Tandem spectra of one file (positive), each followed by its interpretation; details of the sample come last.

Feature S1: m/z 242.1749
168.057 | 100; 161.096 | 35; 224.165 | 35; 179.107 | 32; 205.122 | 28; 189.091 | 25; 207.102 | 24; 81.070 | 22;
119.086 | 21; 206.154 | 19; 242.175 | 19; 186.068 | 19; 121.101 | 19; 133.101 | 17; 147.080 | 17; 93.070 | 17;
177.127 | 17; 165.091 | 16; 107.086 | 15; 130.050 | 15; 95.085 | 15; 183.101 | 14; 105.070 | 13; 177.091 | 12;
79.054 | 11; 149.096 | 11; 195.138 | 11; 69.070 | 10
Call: Tentative composition C13H24NO3+. Estimated probability 0.79. Retention time: 2.8 min.
Peaks:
  242.175: C13H24NO3+ precursor
  224.165: C13H22NO2+ (loss of H2O)
  206.154: C13H20NO+ (loss of 2 H2O)
  195.138: C12H19O2+ (loss of CH5NO)
  183.101: C10H15O3+ (loss of C3H9N)
  179.107: C11H15O2+ (loss of C2H9NO)
  177.127: C12H17O+ (loss of CH7NO2)
  165.091: C10H13O2+ (loss of C3H11NO)
  161.096: C11H13O+ (loss of C2H11NO2)
  149.096: C10H13O+ (loss of C3H11NO2)
  147.080: C10H11O+ (loss of C3H13NO2)
  133.101: C10H13+ (loss of C3H11NO3)
  121.101: C9H13+ (loss of C4H11NO3)
  119.086: C9H11+ (loss of C4H13NO3)
  107.086: C8H11+ (loss of C5H13NO3)
  105.070: C8H9+ (loss of C5H15NO3)
  95.085: C7H11+ (loss of C6H13NO3)
  93.070: C7H9+ (loss of C6H15NO3)
  81.070: C6H9+ (loss of C7H15NO3)
  79.054: C6H7+ (loss of C7H17NO3)
  69.070: C5H9+ (loss of C8H15NO3)

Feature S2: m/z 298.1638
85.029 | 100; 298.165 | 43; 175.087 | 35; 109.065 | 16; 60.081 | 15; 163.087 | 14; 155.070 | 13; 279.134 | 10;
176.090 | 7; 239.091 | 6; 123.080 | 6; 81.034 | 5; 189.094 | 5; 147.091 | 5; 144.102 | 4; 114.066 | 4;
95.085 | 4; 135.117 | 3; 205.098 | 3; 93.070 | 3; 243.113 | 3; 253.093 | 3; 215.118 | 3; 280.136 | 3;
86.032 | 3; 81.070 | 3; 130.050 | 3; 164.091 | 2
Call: Tentative composition C15H24NO5+. This ion alone may not settle the call. Estimated probability 0.78. Retention time: 2.8 min.
Peaks:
  298.165: C15H24NO5+ precursor
  239.091: C12H15O5+ (loss of C3H9N)
  155.070: C8H11O3+ (loss of C7H13NO2)
  144.102: C7H14NO2+ (loss of C8H10O3)
  123.080: C8H11O+ (loss of C7H13NO4)
  109.065: C7H9O+ (loss of C8H15NO4)
  85.029: C4H5O2+
  81.034: C5H5O+
  60.081: C3H10N+

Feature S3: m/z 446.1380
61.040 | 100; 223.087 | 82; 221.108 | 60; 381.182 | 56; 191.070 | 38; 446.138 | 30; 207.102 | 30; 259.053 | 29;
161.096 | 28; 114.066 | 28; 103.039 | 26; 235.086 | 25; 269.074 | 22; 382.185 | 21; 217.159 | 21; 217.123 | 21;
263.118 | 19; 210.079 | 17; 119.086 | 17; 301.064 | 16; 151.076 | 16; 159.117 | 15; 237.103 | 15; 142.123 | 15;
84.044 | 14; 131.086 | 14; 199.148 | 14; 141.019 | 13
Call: Candidate ion formulas, none certain: C21H24N3O6S+ (score 0.71, explains 89%); C24H21ClN5O2+ (score 0.17, explains 84%). Top candidate: [M+H]+ of C21H23N3O6S. Assuming C21H24N3O6S+: main product ions: 301.064 C15H13N2O3S+, 269.074 C15H13N2OS+, 263.118 C17H15N2O+, 259.053 C13H11N2O2S+, 237.103 C15H13N2O+, 235.086 C15H11N2O+, 223.087 C14H11N2O+, 221.108 C15H13N2+, 217.159 C15H21O+, 207.102 C12H15O3+, 199.148 C15H19+, 191.070 C11H11O3+, 161.096 C11H13O+, 159.117 C12H15+, 151.076 C9H11O2+, 142.123 C8H16NO+, 141.019 C6H5O4+, 131.086 C10H11+, 119.086 C9H11+, 114.066 C4H8N3O+, 103.039 C4H7O3+, 84.044 C4H6NO+. Retention time: 2.8 min.

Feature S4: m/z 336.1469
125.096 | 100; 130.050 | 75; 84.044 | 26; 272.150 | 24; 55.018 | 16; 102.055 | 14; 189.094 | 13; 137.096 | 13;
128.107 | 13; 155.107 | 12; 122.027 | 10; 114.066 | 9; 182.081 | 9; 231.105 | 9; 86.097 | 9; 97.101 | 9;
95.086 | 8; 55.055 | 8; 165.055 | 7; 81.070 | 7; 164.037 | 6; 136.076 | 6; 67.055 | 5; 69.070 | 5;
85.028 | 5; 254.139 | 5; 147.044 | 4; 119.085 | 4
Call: Candidate ion formulas, none certain: C14H26NO6S+ (score 0.84, explains 96%). Top candidate: [M+H]+ of C14H25NO6S. Assuming C14H26NO6S+: assigned ions: 272.150 C13H22NO5+, 254.139 C13H20NO4+, 231.105 C11H19O3S+, 189.094 C9H17O2S+, 182.081 C9H12NO3+, 165.055 C9H9O3+, 164.037 C5H10NO3S+, 155.107 C9H15O2+, 147.044 C9H7O2+, 137.096 C9H13O+, 136.076 C8H10NO+, 130.050 C5H8NO3+, 128.107 C7H14NO+, 125.096 C8H13O+, 122.027 C3H8NO2S+, 119.085 C9H11+, 102.055 C4H8NO2+, 97.101 C7H13+, 95.086 C7H11+, 86.097 C5H12N+, 85.028 C4H5O2+, 84.044 C4H6NO+, 81.070 C6H9+, 69.070 C5H9+, 67.055 C5H7+, 55.055 C4H7+, 55.018 C3H3O+. Retention time: 2.8 min.

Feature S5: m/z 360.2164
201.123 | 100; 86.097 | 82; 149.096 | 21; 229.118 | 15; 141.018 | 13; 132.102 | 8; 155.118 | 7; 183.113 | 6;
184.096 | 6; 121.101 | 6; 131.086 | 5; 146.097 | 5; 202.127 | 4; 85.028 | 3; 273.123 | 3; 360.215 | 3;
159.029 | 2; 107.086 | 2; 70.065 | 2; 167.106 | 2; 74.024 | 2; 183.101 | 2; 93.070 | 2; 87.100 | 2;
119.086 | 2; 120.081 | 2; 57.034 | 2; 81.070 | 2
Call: Low-mass fragments fit 155.118 C8H15N2O+, 149.096 C10H13O+, 132.102 C6H14NO2+, 131.086 C10H11+, 121.101 C9H13+, 86.097 C5H12N+. Commonly read as 86.097 (leucine or isoleucine immonium), though other structures fit. Retention time: 2.8 min.

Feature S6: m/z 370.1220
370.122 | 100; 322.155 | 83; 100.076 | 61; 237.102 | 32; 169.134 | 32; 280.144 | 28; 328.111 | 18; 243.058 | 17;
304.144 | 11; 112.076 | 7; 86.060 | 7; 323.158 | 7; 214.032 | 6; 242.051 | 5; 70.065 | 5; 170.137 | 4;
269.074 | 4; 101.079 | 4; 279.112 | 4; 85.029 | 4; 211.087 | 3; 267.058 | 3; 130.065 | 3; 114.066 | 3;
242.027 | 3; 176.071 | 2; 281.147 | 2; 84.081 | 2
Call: Candidate ion formulas, none certain: C19H20N3O3S+ (score 0.77, explains 91%). Top candidate: [M+H]+ of C19H19N3O3S. Assuming C19H20N3O3S+: main product ions: 328.111 C17H18N3O2S+, 322.155 C19H20N3O2+, 304.144 C19H18N3O+, 280.144 C17H18N3O+, 279.112 C17H15N2O2+, 269.074 C15H13N2OS+, 243.058 C13H11N2OS+, 237.102 C15H13N2O+, 214.032 C12H8NOS+, 211.087 C13H11N2O+, 112.076 C6H10NO+, 100.076 C5H10NO+, 86.060 C4H8NO+, 85.029 C4H5O2+, 70.065 C4H8N+. Mass differences fit C2H2O to 328.111. Retention time: 2.8 min.

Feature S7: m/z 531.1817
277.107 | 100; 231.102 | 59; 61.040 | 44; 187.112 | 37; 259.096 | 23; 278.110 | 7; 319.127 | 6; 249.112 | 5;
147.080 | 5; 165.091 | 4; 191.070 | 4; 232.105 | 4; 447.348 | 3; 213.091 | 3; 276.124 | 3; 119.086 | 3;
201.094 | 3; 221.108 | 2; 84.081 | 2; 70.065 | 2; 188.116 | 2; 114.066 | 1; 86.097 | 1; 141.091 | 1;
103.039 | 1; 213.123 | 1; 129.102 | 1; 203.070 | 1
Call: Candidate ion formulas, none certain: C22H31N2O13+ (score 0.51, explains 95%). Top candidate: [M+H]+ of C22H30N2O13. Assuming C22H31N2O13+: fragments: 277.107 C15H17O5+, 259.096 C15H15O4+, 249.112 C14H17O4+, 231.102 C14H15O3+, 191.070 C11H11O3+, 187.112 C13H15O+, 165.091 C10H13O2+, 147.080 C10H11O+. Retention time: 2.8 min.

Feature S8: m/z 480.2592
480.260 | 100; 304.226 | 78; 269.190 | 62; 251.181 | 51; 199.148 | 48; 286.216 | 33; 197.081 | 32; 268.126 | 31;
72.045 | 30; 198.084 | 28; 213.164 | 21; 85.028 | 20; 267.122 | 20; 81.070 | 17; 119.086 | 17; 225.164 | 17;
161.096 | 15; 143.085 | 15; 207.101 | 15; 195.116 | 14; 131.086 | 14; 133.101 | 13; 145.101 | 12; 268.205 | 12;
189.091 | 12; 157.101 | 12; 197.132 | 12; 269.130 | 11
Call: Ion C25H38NO8+, likely [M+H]+ of C25H37NO8; structure open. Estimated probability 0.84. Retention time: 2.9 min.
Peaks:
  480.260: C25H38NO8+ precursor
  304.226: C19H30NO2+ (loss of C6H8O6)
  286.216: C19H28NO+ (loss of C6H10O7)
  269.190: C19H25O+
  268.205: C19H26N+
  267.122: C14H19O5+
  225.164: C17H21+
  213.164: C16H21+
  207.101: C12H15O3+
  199.148: C15H19+
  197.132: C15H17+
  197.081: C10H13O4+
  195.116: C15H15+
  189.091: C12H13O2+
  161.096: C11H13O+
  157.101: C12H13+
  145.101: C11H13+
  143.085: C11H11+
  133.101: C10H13+
  131.086: C10H11+
  119.086: C9H11+
  85.028: C4H5O2+
  81.070: C6H9+
  72.045: C3H6NO+

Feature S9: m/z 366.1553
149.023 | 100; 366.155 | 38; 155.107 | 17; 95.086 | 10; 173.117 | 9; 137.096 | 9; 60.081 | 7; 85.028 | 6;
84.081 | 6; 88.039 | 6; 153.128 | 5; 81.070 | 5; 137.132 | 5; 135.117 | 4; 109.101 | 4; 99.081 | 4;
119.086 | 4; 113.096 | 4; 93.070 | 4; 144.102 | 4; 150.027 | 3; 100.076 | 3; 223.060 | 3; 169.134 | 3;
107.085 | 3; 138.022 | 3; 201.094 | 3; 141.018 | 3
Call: Tentative composition C18H24NO7+. This ion alone may not settle the call. Estimated probability 0.57. Retention time: 2.9 min.
Peaks:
  366.155: C18H24NO7+ precursor
  173.117: C9H17O3+ (loss of C9H7NO4)
  155.107: C9H15O2+
  153.128: C10H17O+
  149.023: C8H5O3+
  137.132: C10H17+
  137.096: C9H13O+
  135.117: C10H15+
  109.101: C8H13+
  95.086: C7H11+
  88.039: C3H6NO2+
  85.028: C4H5O2+
  84.081: C5H10N+
  81.070: C6H9+
  60.081: C3H10N+

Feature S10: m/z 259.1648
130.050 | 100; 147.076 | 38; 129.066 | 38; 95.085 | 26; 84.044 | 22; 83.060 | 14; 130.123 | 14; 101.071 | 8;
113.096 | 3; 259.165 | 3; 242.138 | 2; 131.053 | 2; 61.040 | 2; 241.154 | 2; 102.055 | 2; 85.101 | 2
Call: [M+H]+ of C12H22N2O4; a weak lead is 4-methylhexanoylglutamine, CCC(C)CCC(=O)NC(CCC(N)=O)C(=O)O or something close to it. Estimated probability 0.53. Retention time: 2.9 min.
Peaks:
  259.165: C12H23N2O4+ precursor
  147.076: C5H11N2O3+ (loss of C7H12O)
  130.123: C7H16NO+ (loss of C5H7NO3)
  130.050: C5H8NO3+ (loss of C7H15NO)
  129.066: C5H9N2O2+ (loss of C7H14O2)
  101.071: C4H9N2O+ (loss of C8H14O3)
  95.085: C7H11+ (loss of C5H12N2O4)
  84.044: C4H6NO+ (loss of C8H17NO3)
  83.060: C4H7N2+ (loss of C8H16O4)
Ranked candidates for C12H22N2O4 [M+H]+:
  0.30 Gln-C7:0, CCCCCCC(=O)NC(CCC(N)=O)C(=O)O
  0.14 4-methylhexanoylglutamine, CCC(C)CCC(=O)NC(CCC(N)=O)C(=O)O
  0.04 CC(C)CCCC(=O)NC(CCC(N)=O)C(=O)O (in silico)
  0.52 something else

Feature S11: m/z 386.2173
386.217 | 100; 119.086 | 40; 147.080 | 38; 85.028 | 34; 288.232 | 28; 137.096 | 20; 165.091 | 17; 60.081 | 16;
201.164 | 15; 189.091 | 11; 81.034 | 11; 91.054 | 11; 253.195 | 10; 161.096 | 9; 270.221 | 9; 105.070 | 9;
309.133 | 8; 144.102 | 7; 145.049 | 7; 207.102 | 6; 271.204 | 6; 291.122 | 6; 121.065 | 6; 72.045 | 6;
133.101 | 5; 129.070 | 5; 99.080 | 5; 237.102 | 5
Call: Ion C19H32NO7+, likely [M+H]+ of C19H31NO7; structure open. Class: Fatty Acyls. Estimated probability 0.88. Retention time: 2.9 min.
Peaks:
  386.217: C19H32NO7+ precursor
  309.133: C16H21O6+ (loss of C3H11NO)
  291.122: C16H19O5+ (loss of C3H13NO2)
  207.102: C12H15O3+ (loss of C7H17NO4)
  201.164: C15H21+ (loss of C4H11NO7)
  189.091: C12H13O2+ (loss of C7H19NO5)
  165.091: C10H13O2+
  161.096: C11H13O+
  147.080: C10H11O+
  145.049: C6H9O4+
  144.102: C7H14NO2+
  137.096: C9H13O+
  133.101: C10H13+
  129.070: C10H9+
  121.065: C8H9O+
  119.086: C9H11+
  105.070: C8H9+
  99.080: C6H11O+
  91.054: C7H7+
  85.028: C4H5O2+
  81.034: C5H5O+
  72.045: C3H6NO+
  60.081: C3H10N+

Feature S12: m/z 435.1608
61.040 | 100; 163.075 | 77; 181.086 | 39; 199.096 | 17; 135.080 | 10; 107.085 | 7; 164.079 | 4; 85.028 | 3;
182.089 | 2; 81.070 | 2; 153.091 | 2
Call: Candidate ion formulas, none certain: C17H27N2O11+ (score 0.81, explains 100%). Top candidate: [M+H]+ of C17H26N2O11. Assuming C17H27N2O11+: fragment formulas: 199.096 C10H15O4+, 181.086 C10H13O3+, 163.075 C10H11O2+, 135.080 C9H11O+, 107.085 C8H11+. Retention time: 2.9 min.

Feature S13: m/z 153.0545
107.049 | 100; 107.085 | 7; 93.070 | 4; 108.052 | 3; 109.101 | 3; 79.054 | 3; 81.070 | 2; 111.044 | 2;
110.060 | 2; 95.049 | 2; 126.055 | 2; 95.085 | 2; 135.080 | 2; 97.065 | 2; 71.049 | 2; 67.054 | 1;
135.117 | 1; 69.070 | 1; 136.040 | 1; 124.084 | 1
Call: Ion C8H9O3+, likely [M+H]+ of C8H8O3; structure open. Estimated probability 0.81. Retention time: 2.9 min.
Peaks:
  107.049: C7H7O+ (loss of CH2O2)
Ranked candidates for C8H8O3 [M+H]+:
  0.23 4-hydroxyphenylacetic acid, O=C(O)Cc1ccc(O)cc1
  0.07 3-Hydroxyphenylacetic acid, O=C(O)Cc1cccc(O)c1
  0.04 2,4'-dihydroxyacetophenone, O=C(CO)c1ccc(O)cc1
  0.66 something else

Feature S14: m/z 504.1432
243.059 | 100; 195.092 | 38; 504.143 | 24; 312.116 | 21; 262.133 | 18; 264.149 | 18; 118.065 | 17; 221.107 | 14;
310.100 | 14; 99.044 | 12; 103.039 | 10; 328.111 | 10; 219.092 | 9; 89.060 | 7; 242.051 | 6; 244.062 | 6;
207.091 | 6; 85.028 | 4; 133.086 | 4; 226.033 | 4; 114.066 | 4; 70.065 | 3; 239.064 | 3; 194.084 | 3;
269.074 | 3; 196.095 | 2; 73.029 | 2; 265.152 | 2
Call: Candidate ion formulas, none certain: C23H26N3O8S+ (score 0.27, explains 100%). Low-mass fragments fit 118.065 C8H8N+, 103.039 C4H7O3+, 99.044 C5H7O2+, 89.060 C4H9O2+. Retention time: 2.9 min.

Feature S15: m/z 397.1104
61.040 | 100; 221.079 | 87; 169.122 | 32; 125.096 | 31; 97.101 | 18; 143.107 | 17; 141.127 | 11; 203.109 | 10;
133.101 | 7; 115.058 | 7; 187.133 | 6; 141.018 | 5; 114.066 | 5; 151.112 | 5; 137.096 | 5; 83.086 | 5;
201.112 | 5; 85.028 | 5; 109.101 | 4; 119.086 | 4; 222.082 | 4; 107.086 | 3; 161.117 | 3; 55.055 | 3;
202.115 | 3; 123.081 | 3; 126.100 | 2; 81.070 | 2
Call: Ion C16H22NaO10+, likely [M+Na]+ of C16H22O10; structure open. Estimated probability 0.83. Retention time: 2.9 min.
Peaks:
  221.079: C10H14NaO4+ (loss of C6H8O6)
  201.112: C10H17O4+ (loss of C6H5NaO6)
  187.133: C10H19O3+
  169.122: C10H17O2+
  151.112: C10H15O+
  143.107: C8H15O2+
  141.127: C9H17O+
  141.018: C6H5O4+
  137.096: C9H13O+
  133.101: C10H13+
  125.096: C8H13O+
  97.101: C7H13+
  85.028: C4H5O2+
  83.086: C6H11+

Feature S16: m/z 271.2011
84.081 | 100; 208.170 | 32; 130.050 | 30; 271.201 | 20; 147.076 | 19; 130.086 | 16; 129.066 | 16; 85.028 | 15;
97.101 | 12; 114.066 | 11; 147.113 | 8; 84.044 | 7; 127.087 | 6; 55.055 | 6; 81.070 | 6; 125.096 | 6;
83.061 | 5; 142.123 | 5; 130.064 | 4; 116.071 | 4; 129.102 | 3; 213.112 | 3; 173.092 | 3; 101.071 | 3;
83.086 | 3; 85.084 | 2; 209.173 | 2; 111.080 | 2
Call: Tentative composition C14H27N2O3+. Estimated probability 0.51. Retention time: 2.9 min.
Peaks:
  271.201: C14H27N2O3+ precursor
  208.170: C13H22NO+ (loss of CH5NO2)
  147.113: C6H15N2O2+ (loss of C8H12O)
  147.076: C5H11N2O3+ (loss of C9H16)
  142.123: C8H16NO+ (loss of C6H11NO2)
  130.086: C6H12NO2+ (loss of C8H15NO)
  130.064: C9H8N+ (loss of C5H19NO3)
  130.050: C5H8NO3+ (loss of C9H19N)
  129.066: C5H9N2O2+ (loss of C9H18O)
  127.087: C6H11N2O+ (loss of C8H16O2)
  125.096: C8H13O+ (loss of C6H14N2O2)
  97.101: C7H13+ (loss of C7H14N2O3)
  85.028: C4H5O2+ (loss of C10H22N2O)
  84.081: C5H10N+ (loss of C9H17NO3)
  84.044: C4H6NO+ (loss of C10H21NO2)
  83.061: C4H7N2+ (loss of C10H20O3)
  81.070: C6H9+ (loss of C8H18N2O3)
  55.055: C4H7+

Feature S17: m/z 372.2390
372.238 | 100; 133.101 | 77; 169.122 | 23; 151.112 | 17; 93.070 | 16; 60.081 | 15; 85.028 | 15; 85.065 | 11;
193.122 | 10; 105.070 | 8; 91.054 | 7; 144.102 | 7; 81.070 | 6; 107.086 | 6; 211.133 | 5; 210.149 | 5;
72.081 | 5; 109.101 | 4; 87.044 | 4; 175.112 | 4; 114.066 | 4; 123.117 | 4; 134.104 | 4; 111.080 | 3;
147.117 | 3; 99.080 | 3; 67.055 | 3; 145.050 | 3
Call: Ion C19H34NO6+, likely [M+H]+ of C19H33NO6; structure open. This scan alone may not settle the call. Estimated probability 0.72. Retention time: 2.9 min.
Peaks:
  372.238: C19H34NO6+ precursor
  211.133: C12H19O3+ (loss of C7H15NO3)
  210.149: C12H20NO2+ (loss of C7H14O4)
  193.122: C12H17O2+ (loss of C7H17NO4)
  175.112: C12H15O+ (loss of C7H19NO5)
  169.122: C10H17O2+
  151.112: C10H15O+
  147.117: C11H15+
  144.102: C7H14NO2+
  133.101: C10H13+
  123.117: C9H15+
  111.080: C7H11O+
  109.101: C8H13+
  107.086: C8H11+
  105.070: C8H9+
  99.080: C6H11O+
  93.070: C7H9+
  91.054: C7H7+
  87.044: C4H7O2+
  85.065: C5H9O+
  85.028: C4H5O2+
  81.070: C6H9+
  72.081: C4H10N+
  67.055: C5H7+
  60.081: C3H10N+

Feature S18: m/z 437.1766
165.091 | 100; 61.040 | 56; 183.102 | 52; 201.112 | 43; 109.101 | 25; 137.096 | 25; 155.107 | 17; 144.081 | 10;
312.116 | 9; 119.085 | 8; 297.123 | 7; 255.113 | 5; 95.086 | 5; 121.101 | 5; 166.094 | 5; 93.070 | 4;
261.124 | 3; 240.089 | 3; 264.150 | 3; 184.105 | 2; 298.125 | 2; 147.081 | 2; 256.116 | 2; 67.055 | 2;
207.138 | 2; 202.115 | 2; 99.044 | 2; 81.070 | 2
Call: Candidate ion formulas, none certain: C17H29N2O11+ (score 0.77, explains 92%). Top candidate: [M+H]+ of C17H28N2O11. Assuming C17H29N2O11+: fragments: 255.113 C15H15N2O2+, 201.112 C10H17O4+, 183.102 C10H15O3+, 165.091 C10H13O2+, 155.107 C9H15O2+, 144.081 C10H10N+, 137.096 C9H13O+, 121.101 C9H13+, 119.085 C9H11+, 109.101 C8H13+, 95.086 C7H11+. Retention time: 2.9 min.

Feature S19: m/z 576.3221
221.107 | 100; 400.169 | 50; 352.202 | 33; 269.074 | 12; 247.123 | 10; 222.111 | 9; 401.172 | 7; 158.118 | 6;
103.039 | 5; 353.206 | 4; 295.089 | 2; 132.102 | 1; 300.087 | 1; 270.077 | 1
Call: Tentative composition C24H50NO14+. This scan alone may not settle the call. Much of the strong signal is not assigned to this ion. Retention time: 2.9 min.

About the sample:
Organism: Homo sapiens
Acquired on: Q Exactive
Study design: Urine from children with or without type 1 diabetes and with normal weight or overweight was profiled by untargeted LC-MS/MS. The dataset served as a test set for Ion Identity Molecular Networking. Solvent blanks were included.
Material: urine
Method: C18 RP-UHPLC, positive mode, Q Exactive
Study: IIN - Seed Urine Data
Repository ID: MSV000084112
